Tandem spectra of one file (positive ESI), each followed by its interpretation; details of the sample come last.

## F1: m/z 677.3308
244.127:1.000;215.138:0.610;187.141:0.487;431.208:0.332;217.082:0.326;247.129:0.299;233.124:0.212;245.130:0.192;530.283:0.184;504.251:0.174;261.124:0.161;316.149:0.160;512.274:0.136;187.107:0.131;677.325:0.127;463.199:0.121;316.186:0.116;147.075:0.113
C28H49N6O13+; most likely C28H48N6O13 as [M+H]+. No structure assigned. Class: Carboxylic acids and derivatives. Observed at 183 s.
Peak formulas, by exact mass: 147.075 C5H11N2O3+; 187.107 C8H15N2O3+; 215.138 C10H19N2O3+; 244.127 C10H18N3O4+; 261.124 C19H17O+; 512.274 C21H42N3O11+ (C7H7N3O2 lost); 677.325 C28H49N6O13+ (precursor)

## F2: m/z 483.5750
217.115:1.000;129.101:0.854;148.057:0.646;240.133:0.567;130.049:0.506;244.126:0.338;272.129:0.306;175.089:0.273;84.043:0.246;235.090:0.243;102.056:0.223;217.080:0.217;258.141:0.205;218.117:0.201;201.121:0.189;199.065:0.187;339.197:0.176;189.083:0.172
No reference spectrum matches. No formula scored well. By mass alone: 102.056 C4H8NO2+. Observed at 187 s.

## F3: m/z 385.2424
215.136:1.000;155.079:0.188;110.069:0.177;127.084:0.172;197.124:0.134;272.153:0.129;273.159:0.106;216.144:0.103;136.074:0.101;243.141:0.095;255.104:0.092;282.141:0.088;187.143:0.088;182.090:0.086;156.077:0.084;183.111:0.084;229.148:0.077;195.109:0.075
Best ion formula, uncertain: C18H33N4O5+. Observed at 183 s.
Peak formulas, by exact mass: 110.069 C5H8N3+; 127.084 C6H11N2O+; 136.074 C8H10NO+; 155.079 C7H11N2O2+; 182.090 C8H12N3O2+; 183.111 C9H15N2O2+; 187.143 C9H19N2O2+ (C9H14N2O3 lost); 197.124 C5H17N4O4+ (C13H16O lost); 215.136 C10H19N2O3+ (C8H14N2O2 lost); 243.141 C10H19N4O3+ (C8H14O2 lost); 273.159 C16H21N2O2+ (C2H12N2O3 lost); 282.141 C13H20N3O4+ (C5H13NO lost)

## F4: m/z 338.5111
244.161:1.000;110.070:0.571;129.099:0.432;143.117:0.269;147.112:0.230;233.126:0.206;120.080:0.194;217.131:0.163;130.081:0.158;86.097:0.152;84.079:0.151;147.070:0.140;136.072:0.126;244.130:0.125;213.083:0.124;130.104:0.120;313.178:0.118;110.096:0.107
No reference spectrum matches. No formula scored well. By mass alone: 120.080 C8H10N+, 110.096 C7H12N+, 86.097 C5H12N+, 84.079 C5H10N+. Observed at 181 s.

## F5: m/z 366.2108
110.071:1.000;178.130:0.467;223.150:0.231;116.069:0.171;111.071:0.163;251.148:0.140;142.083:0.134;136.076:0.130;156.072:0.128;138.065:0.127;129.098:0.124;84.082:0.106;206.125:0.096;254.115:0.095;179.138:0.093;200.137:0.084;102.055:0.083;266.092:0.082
Best ion formula, uncertain: C17H28N5O4+. Observed at 168 s.
Structure candidates for C17H27N5O4 [M+H]+, most likely first: 0.16 CCC(C)C(N)C(=O)NC(Cc1cnc[nH]1)C(=O)N1CCCC1C(=O)O; 0.12 CCC(C)C(NC(=O)C(N)Cc1cnc[nH]1)C(=O)N1CCCC1C(=O)O; 0.09 CC(C)CC(NC(=O)C(N)Cc1cnc[nH]1)C(=O)N1CCCC1C(=O)O; 0.04 CC(C)CC(N)C(=O)NC(Cc1cnc[nH]1)C(=O)N1CCCC1C(=O)O; 0.04 CC(C)CC(NC(=O)C1CCCN1C(=O)C(N)Cc1cnc[nH]1)C(=O)O; 0.55 none of these
Peak formulas, by exact mass: 84.082 C5H10N+; 102.055 C4H8NO2+; 110.071 C5H8N3+; 116.069 C5H10NO2+; 136.076 C8H10NO+; 138.065 C6H8N3O+; 179.138 C7H19N2O3+ (C10H9N3O lost); 200.137 C9H18N3O2+ (C8H10N2O2 lost); 206.125 C11H16N3O+ (C6H12N2O3 lost); 251.148 C12H19N4O2+ (C5H9NO2 lost)

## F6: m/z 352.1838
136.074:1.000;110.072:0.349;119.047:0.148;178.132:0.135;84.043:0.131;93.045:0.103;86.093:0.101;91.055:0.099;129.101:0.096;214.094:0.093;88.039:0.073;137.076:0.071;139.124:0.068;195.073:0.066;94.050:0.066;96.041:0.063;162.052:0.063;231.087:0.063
Best ion formula, uncertain: C17H26N3O5+. Observed at 166 s.
Structure candidates for C17H25N3O5 [M+H]+, most likely first: 0.23 Tyr-Leu-Gly, CC(C)CC(NC(=O)C(N)Cc1ccc(O)cc1)C(=O)NCC(=O)O; 0.05 Tyr-Gly-Ile, CCC(C)C(NC(=O)CNC(=O)C(N)Cc1ccc(O)cc1)C(=O)O; 0.04 Tyr-Ala-Val, CC(NC(=O)C(N)Cc1ccc(O)cc1)C(=O)NC(C(=O)O)C(C)C; 0.68 none of these
Peak formulas, by exact mass: 84.043 C4H6NO+; 88.039 C3H6NO2+; 91.055 C7H7+; 93.045 C5H5N2+; 94.050 C2H8NO3+; 119.047 C8H7O+; 129.101 C6H13N2O+; 136.074 C8H10NO+; 178.132 C10H16N3+ (C7H10O5 lost)

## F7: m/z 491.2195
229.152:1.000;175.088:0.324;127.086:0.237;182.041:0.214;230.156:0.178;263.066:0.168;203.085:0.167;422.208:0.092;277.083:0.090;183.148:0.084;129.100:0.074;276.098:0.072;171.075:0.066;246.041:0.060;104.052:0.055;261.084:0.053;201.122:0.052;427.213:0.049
C20H35N4O8S+; most likely C20H34N4O8S as [M+H]+. No structure assigned. A better scan would help confirm this. Observed at 171 s.
Peak formulas, by exact mass: 104.052 C4H10NS+; 127.086 C6H11N2O+; 129.100 C6H13N2O+; 171.075 C7H11N2O3+; 175.088 C7H15N2OS+; 183.148 C10H19N2O+; 201.122 C9H17N2O3+; 229.152 C11H21N2O3+; 246.041 C9H12NO5S+; 276.098 C10H18N3O4S+; 277.083 C10H17N2O5S+; 427.213 C19H31N4O7+ (CH4OS lost)

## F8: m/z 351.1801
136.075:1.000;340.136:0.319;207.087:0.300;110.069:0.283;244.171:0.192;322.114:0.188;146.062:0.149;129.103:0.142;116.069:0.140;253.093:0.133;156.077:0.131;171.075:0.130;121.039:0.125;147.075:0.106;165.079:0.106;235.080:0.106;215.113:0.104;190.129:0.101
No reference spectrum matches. No formula scored well. By mass alone: 129.103 C6H13N2O+, 116.069 C5H10NO2+. Observed at 164 s.

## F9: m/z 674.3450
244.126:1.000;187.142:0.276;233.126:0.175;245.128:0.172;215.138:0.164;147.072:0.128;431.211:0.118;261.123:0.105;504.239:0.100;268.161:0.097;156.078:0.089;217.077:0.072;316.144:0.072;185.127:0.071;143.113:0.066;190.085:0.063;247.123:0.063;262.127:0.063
C32H48N7O9+; most likely C32H47N7O9 as [M+H]+. No structure assigned. A better scan would help confirm this. Observed at 182 s.
Structure candidates for C32H47N7O9 [M+H]+, most likely first: 0.29 CC(N)C(=O)NC(C(=O)N1CCCC1C(=O)NC(Cc1ccc(O)cc1)C(=O)N1CCCC1C(=O)NC(CCC(N)=O)C(=O)O)C(C)C; 0.71 none of these
Peak formulas, by exact mass: 185.127 C9H17N2O2+; 187.142 C9H19N2O2+; 190.085 C11H12NO2+; 215.138 C10H19N2O3+; 233.126 C13H17N2O2+; 247.123 C17H15N2+

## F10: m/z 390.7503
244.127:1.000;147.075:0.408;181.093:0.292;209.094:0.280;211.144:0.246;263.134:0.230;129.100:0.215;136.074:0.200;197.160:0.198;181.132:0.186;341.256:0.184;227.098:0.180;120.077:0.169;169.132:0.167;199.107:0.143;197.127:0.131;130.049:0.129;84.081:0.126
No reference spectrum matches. No formula scored well. By mass alone: 84.081 C5H10N+. Observed at 190 s.

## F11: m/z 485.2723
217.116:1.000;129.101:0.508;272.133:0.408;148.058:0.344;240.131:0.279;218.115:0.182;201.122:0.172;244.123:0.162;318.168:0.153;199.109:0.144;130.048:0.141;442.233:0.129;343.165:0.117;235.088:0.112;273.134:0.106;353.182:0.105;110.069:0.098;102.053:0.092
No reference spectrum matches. No formula scored well. By mass alone: 102.053 C4H8NO2+. Observed at 186 s.

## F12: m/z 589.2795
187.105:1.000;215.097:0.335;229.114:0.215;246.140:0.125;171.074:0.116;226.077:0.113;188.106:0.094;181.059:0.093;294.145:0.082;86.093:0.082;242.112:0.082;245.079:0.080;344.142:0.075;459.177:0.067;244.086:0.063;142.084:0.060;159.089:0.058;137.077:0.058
C24H41N6O11+; most likely C24H40N6O11 as [M+H]+. No structure assigned. A better scan would help confirm this. Observed at 180 s.
Structure candidates for C24H40N6O11 [M+H]+, most likely first: 0.07 CC(C)CC(NC(=O)C(CC(N)=O)NC(=O)C(CCC(=O)O)NC(=O)C(NC(=O)C(N)CC(=O)O)C(C)C)C(=O)O (in silico); 0.04 CCC(C)C(NC(=O)C(CC(N)=O)NC(=O)C(CCC(=O)O)NC(=O)C(NC(=O)C(N)CC(=O)O)C(C)C)C(=O)O (in silico); 0.89 none of these
Peak formulas, by exact mass: 171.074 C7H11N2O3+; 181.059 C8H9N2O3+; 215.097 C4H15N4O6+; 242.112 C10H16N3O4+; 344.142 C14H22N3O7+

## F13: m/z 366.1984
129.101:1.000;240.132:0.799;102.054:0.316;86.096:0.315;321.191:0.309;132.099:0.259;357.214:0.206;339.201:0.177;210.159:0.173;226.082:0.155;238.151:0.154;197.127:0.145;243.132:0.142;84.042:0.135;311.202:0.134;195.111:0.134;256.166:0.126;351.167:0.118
Best ion formula, uncertain: C18H28N3O5+. This spectrum alone may not be enough to confirm it. Observed at 177 s.
Peak formulas, by exact mass: 84.042 C4H6NO+; 86.096 C5H12N+; 102.054 C4H8NO2+; 129.101 C6H13N2O+; 195.111 C10H15N2O2+ (C8H13NO3 lost); 197.127 C10H17N2O2+ (C8H11NO3 lost); 210.159 C11H20N3O+ (C7H8O4 lost); 240.132 C11H18N3O3+ (C7H10O2 lost); 243.132 C11H19N2O4+ (C7H9NO lost)

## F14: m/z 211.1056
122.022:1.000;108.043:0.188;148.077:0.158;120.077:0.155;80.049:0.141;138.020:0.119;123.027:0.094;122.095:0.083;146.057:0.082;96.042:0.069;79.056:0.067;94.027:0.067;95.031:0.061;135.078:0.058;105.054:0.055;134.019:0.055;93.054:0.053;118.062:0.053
C10H15N2O3+; most likely C10H14N2O3 as [M+H]+. No structure assigned. A better scan would help confirm this. Observed at 173 s.
Peak formulas, by exact mass: 80.049 C5H6N+ (C5H9NO3 lost); 93.054 C3H9O3+ (C7H6N2 lost); 94.027 C5H4NO+ (C5H11NO2 lost); 105.054 C4H9O3+ (C6H6N2 lost); 108.043 C6H6NO+ (C4H9NO2 lost); 122.022 C6H4NO2+ (C4H11NO lost); 122.095 C8H12N+ (C2H3NO3 lost); 135.078 C9H11O+ (CH4N2O2 lost); 146.057 C9H8NO+ (CH7NO2 lost)

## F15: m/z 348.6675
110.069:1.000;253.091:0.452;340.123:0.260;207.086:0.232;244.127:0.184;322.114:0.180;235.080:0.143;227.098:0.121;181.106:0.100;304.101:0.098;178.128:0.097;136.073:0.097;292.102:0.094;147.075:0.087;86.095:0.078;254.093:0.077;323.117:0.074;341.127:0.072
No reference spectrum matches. No formula scored well. By mass alone: 86.095 C5H12N+. Observed at 166 s.

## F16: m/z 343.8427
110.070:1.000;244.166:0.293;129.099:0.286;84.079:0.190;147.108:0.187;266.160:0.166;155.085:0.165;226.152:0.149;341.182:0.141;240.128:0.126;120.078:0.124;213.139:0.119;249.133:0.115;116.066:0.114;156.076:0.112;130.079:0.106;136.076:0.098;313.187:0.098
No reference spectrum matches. No formula scored well. By mass alone: 84.079 C5H10N+. Observed at 168 s.

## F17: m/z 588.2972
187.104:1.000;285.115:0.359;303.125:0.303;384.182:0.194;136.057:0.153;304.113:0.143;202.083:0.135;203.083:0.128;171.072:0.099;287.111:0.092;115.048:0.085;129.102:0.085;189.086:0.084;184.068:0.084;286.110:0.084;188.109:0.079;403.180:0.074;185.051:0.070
C24H42N7O10+; most likely C24H41N7O10 as [M+H]+. No structure assigned. Class: Carboxylic acids and derivatives. A better scan would help confirm this. Observed at 163 s.
Peak formulas, by exact mass: 129.102 C6H13N2O+; 203.083 C16H11+

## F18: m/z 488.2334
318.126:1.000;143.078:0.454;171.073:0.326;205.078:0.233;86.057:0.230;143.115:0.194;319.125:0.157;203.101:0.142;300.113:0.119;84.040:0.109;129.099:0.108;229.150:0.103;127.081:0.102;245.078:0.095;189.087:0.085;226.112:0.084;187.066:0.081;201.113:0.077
C20H34N5O9+; most likely C20H33N5O9 as [M+H]+. No structure assigned. Observed at 169 s.
Structure candidates for C20H33N5O9 [M+H]+, most likely first: 0.25 CC(C)CC(NC(=O)CN)C(=O)N1CC(O)CC1C(=O)NCC(=O)NC(CCC(=O)O)C(=O)O; 0.03 CCC(C)C(NC(=O)CN)C(=O)N1CC(O)CC1C(=O)NCC(=O)NC(CCC(=O)O)C(=O)O (in silico); 0.72 none of these
Peak formulas, by exact mass: 189.087 C7H13N2O4+; 203.101 C8H15N2O4+; 226.112 C5H16N5O5+; 300.113 C7H18N5O8+ (C13H16O lost); 319.125 C11H19N4O7+ (C9H15NO2 lost)

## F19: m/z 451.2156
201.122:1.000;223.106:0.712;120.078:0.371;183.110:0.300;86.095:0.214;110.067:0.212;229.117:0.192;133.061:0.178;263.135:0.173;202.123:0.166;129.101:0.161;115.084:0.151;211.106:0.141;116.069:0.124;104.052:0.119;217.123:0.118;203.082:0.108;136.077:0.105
C21H31N4O7+; most likely C21H30N4O7 as [M+H]+. No structure assigned. Class: Polypeptides. Observed at 183 s.
Structure candidates for C21H30N4O7 [M+H]+, most likely first: 0.10 CCC(C)C(NC(=O)C(N)CC(=O)O)C(=O)NC(Cc1ccccc1)C(=O)NCC(=O)O (in silico); 0.05 CC(C)CC(NC(=O)C(N)CC(=O)O)C(=O)NC(Cc1ccccc1)C(=O)NCC(=O)O (in silico); 0.03 CC(C)C(NC(=O)C(N)CCC(=O)O)C(=O)NC(Cc1ccccc1)C(=O)NCC(=O)O (in silico); 0.82 none of these
Peak formulas, by exact mass: 86.095 C5H12N+; 116.069 C5H10NO2+; 129.101 C6H13N2O+; 133.061 C4H9N2O3+; 183.110 C9H15N2O2+; 201.122 C9H17N2O3+; 203.082 C16H11+; 211.106 C10H15N2O3+; 223.106 C11H15N2O3+; 229.117 C10H17N2O4+

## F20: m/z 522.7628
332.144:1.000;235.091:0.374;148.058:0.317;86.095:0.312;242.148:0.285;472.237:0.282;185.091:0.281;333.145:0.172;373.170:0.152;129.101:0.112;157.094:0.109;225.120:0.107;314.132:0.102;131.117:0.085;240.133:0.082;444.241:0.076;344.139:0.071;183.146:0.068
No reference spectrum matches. No formula scored well. By mass alone: 86.095 C5H12N+. Observed at 171 s.

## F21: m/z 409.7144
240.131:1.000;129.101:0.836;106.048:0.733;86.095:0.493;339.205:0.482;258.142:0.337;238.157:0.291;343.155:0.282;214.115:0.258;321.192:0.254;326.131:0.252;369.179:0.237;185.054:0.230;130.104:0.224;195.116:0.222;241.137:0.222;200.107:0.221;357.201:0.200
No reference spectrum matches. No formula scored well. By mass alone: 106.048 C3H8NO3+, 86.095 C5H12N+. Observed at 169 s.

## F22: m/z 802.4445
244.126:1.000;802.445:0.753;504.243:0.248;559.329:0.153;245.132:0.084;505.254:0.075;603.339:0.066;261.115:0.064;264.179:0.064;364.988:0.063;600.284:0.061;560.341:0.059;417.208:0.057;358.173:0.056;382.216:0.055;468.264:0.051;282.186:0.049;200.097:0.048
Best ion formula, uncertain: C38H60N9O10+. A better scan would help confirm this. Observed at 176 s.
Structure candidates for C38H59N9O10 [M+H]+, most likely first: 0.25 CC(NC(=O)C(N)CCCCN)C(=O)NC(C(=O)N1CCCC1C(=O)NC(Cc1ccc(O)cc1)C(=O)N1CCCC1C(=O)NC(CCC(N)=O)C(=O)O)C(C)C; 0.75 none of these

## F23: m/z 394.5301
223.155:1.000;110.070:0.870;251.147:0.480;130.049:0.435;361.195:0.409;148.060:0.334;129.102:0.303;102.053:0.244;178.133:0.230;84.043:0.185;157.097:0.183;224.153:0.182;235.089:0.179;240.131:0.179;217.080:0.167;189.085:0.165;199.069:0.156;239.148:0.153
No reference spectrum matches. No formula scored well. By mass alone: 102.053 C4H8NO2+. Observed at 167 s.

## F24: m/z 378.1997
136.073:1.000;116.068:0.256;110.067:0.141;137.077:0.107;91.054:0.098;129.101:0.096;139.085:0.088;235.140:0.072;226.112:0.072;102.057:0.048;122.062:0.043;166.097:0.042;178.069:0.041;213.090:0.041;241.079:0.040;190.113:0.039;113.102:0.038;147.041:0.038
C19H28N3O5+; most likely C19H27N3O5 as [M+H]+. No structure assigned. A better scan would help confirm this. Observed at 174 s.
Structure candidates for C19H27N3O5 [M+H]+, most likely first: 0.11 Val-Tyr-Pro, CC(C)C(N)C(=O)NC(Cc1ccc(O)cc1)C(=O)N1CCCC1C(=O)O; 0.09 Tyr-Val-Pro, CC(C)C(NC(=O)C(N)Cc1ccc(O)cc1)C(=O)N1CCCC1C(=O)O; 0.80 none of these
Peak formulas, by exact mass: 91.054 C7H7+; 116.068 C5H10NO2+; 129.101 C6H13N2O+; 136.073 C8H10NO+; 139.085 C7H11N2O+; 166.097 C8H12N3O+; 178.069 C6H12NO5+; 213.090 C14H13O2+ (C5H15N3O3 lost); 235.140 C13H19N2O2+ (C6H9NO3 lost); 241.079 C10H13N2O5+ (C9H15N lost)

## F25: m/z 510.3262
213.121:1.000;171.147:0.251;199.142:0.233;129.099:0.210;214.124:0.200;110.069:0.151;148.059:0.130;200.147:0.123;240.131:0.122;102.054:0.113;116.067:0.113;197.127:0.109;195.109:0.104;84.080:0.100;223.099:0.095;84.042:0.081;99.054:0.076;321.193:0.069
Likely CC(C)C(N)C(=O)NC(C(=O)NC(C(=O)N1CCCC1C(=O)N1CCCC1C(=O)O)C(C)C)C(C)C or a close isomer (C25H43N5O6, [M+H]+). Class: Polypeptides. A better scan would help confirm this. Observed at 187 s.
Structure candidates for C25H43N5O6 [M+H]+, most likely first: 0.73 CC(C)C(N)C(=O)NC(C(=O)NC(C(=O)N1CCCC1C(=O)N1CCCC1C(=O)O)C(C)C)C(C)C; 0.27 none of these
Peak formulas, by exact mass: 84.080 C5H10N+; 99.054 C4H7N2O+; 102.054 C4H8NO2+; 110.069 C5H8N3+; 171.147 C9H19N2O+; 197.127 C10H17N2O2+; 199.142 C10H19N2O2+; 200.147 C8H18N5O+; 213.121 C10H17N2O3+; 240.131 C11H18N3O3+; 321.193 C16H25N4O3+ (C9H19NO3 lost)

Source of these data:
Organism or sample type: Mus musculus
Acquired on: maXis
Study design: Fecal cultures were incubated with microbially conjugated bile acids (amino acid conjugates of Gly, Ile, Leu, Phe, Tyr) at three concentrations. Blanks, extraction blanks, no-sample wells and unexposed fecal samples serve as controls.
Preparation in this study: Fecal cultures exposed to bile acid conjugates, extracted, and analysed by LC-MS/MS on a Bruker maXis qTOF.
Treatment: Phe-conjugated bile acid
Method: LC-MS maXis
Material: fecal culture
Dose: 50 uM
Project: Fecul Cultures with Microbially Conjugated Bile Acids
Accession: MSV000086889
